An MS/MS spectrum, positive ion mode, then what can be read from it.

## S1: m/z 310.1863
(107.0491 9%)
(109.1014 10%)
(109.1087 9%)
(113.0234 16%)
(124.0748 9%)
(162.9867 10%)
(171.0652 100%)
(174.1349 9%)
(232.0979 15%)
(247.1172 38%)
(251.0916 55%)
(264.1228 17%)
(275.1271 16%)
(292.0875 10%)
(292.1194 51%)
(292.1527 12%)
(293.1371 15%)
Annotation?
Tentative composition C13H28NO7+. This ion alone may not settle the call. Retention 222 s.

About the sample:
Source given for the study: environmental samples
Instrument: Q Exactive
Sample: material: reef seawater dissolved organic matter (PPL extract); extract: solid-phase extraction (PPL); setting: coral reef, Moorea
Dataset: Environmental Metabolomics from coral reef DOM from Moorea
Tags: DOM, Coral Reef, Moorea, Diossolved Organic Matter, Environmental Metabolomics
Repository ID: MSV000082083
